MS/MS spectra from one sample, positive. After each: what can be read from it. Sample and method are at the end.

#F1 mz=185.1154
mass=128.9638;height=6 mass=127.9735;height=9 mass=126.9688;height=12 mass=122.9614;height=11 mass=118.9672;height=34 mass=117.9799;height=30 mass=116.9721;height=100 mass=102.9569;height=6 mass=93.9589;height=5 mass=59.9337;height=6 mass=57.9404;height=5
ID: Likely inorganic or metal-containing ion. Observed at 11.4 min.

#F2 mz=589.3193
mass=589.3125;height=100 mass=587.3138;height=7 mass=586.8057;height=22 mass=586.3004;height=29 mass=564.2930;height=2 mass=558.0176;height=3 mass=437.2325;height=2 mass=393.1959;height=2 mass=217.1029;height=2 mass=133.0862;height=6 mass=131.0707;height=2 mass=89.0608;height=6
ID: Unassigned. Observed at 4.3 min.

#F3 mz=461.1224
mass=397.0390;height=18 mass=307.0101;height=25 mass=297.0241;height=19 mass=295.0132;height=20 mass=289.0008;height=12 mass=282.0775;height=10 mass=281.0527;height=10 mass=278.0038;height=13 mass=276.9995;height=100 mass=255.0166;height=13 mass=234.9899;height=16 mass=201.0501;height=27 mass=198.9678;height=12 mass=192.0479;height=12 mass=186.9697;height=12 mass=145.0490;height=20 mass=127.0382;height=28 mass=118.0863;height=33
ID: No confident match or formula. Observed at 0.3 min.

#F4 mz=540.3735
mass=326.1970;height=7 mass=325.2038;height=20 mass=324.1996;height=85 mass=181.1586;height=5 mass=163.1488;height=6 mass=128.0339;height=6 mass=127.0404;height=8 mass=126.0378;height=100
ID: Unknown. Observed at 9.3 min.

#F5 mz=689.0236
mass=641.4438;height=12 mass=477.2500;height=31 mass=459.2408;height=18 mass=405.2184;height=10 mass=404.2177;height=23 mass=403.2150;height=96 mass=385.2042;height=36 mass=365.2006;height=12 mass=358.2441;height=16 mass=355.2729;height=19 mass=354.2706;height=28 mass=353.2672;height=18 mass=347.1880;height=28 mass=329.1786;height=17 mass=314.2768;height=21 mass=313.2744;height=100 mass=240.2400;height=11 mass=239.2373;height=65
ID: Unassigned. Observed at 8.5 min.

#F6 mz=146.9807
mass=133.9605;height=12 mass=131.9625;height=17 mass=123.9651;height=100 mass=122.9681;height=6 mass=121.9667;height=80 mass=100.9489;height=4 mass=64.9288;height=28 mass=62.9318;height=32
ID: Likely inorganic or metal-containing ion. Observed at 9.4 min.

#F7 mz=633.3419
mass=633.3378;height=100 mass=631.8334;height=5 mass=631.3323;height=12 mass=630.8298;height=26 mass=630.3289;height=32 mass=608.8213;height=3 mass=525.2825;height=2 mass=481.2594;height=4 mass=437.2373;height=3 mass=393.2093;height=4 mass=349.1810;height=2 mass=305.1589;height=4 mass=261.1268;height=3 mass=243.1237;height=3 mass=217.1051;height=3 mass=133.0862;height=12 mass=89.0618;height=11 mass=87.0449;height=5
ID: Unknown. Observed at 4.4 min.

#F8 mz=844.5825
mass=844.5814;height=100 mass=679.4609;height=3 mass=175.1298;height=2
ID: Ion formula probably C49H83NO8P+. This scan alone may not settle the call. Observed at 10.5 min.

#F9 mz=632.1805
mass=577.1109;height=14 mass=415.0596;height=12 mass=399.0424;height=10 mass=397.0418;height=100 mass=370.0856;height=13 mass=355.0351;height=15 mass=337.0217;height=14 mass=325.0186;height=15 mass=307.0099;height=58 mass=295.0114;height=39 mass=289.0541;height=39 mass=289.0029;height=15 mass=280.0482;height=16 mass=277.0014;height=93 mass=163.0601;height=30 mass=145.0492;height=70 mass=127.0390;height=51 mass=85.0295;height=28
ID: Unknown. Observed at 0.3 min.

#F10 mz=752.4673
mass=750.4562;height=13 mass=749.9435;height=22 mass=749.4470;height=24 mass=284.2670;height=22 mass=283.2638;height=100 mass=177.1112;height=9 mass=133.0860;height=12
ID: Candidate ion formulas, none certain: C51H62NO4+ (score 0.27, explains 64%). Observed at 8.1 min.

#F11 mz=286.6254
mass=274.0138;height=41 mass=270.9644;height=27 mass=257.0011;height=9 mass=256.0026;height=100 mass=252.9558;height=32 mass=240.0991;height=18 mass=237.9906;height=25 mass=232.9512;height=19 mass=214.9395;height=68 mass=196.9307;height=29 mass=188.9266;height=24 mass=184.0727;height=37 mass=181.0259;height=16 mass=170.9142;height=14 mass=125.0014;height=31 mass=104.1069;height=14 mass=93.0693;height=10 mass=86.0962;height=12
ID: No confident match or formula. Observed at 6.5 min.

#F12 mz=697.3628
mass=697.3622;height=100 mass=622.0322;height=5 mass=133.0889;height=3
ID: The ion is C30H58NaO16+. Another ion of the same compound would help confirm this. Observed at 4.0 min.

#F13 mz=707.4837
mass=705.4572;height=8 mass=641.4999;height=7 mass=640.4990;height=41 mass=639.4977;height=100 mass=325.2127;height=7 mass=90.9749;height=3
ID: Candidate ion formulas, none certain: C41H72O5PS+ (score 0.10, explains 82%). Observed at 11.6 min.

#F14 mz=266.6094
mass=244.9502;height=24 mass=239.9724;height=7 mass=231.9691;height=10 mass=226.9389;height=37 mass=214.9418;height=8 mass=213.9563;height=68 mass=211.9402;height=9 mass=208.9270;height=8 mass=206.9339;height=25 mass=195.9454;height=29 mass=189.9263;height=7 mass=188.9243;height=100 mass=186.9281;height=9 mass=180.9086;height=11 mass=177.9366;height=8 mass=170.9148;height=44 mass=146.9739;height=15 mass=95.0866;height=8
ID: Likely inorganic or metal-containing ion. Observed at 6.8 min.

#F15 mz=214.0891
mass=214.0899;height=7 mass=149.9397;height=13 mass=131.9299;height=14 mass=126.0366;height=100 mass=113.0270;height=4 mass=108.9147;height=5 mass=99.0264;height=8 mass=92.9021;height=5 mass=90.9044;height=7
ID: Ion formula probably C10H16NO2S+. Observed at 4.9 min.
Peak assignments: 214.0899 C10H16NO2S+ (precursor); 126.0366 C6H8NS+ (loss of C4H8O2); 99.0264 C5H7S+
Chance of each structure for C10H15NO2S [M+H]+: 2-(4-Methylthiazol-5-yl)ethyl butyrate, CCCC(=O)OCCc1scnc1C (0.46); 2-(5-methyl-1,3-thiazol-4-yl)ethyl 2-methylpropanoate, Cc1scnc1CCOC(=O)C(C)C (0.04); not listed (0.50)

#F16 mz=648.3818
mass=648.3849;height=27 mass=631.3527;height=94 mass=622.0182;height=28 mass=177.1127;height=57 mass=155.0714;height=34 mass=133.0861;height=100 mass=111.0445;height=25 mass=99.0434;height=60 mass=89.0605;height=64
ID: C28H58NO15+; most likely C28H54O15 as [M+NH4]+. No structure assigned. Observed at 3.9 min.
Peak assignments: 648.3849 C28H58NO15+ (precursor); 631.3527 C28H55O15+ (loss of NH3); 177.1127 C8H17O4+; 155.0714 C8H11O3+; 133.0861 C6H13O3+; 111.0445 C6H7O2+; 99.0434 C5H7O2+; 89.0605 C4H9O2+
Chance of each structure for C28H54O15 [M+NH4]+: OCCOCCOCCOCCOCCOCCOC1COC2C(OCCOCCOCCOCCOCCO)COC12 (in silico) (0.08); O=C(O)CCCCC(=O)OCCOCCOCCOCCOCCOCCOCCOCCOCCOCCOCCO (0.05); not listed (0.87)

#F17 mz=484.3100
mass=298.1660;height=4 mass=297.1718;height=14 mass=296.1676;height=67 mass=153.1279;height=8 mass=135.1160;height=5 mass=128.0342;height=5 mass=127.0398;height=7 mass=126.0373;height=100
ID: C26H46NO5S+; most likely C26H45NO5S as [M+H]+. No structure assigned. Observed at 8.1 min.
Peak assignments: 296.1676 C16H26NO2S+; 153.1279 C10H17O+; 128.0342 C5H6NO3+; 126.0373 C6H8NS+

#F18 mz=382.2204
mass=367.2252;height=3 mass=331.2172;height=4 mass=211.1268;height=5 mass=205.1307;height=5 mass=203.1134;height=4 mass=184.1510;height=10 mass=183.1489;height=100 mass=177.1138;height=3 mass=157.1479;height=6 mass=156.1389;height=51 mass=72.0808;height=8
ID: No confident match or formula. Observed at 4.1 min.

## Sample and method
Source given for the study: food metagenome
Instrument: maXis
Setting: food
Material: blueberry, organic, Costco (1/4 of one)
Extract: ethanol
Method: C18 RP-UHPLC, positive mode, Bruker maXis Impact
Food type: Blueberries_raw
Title: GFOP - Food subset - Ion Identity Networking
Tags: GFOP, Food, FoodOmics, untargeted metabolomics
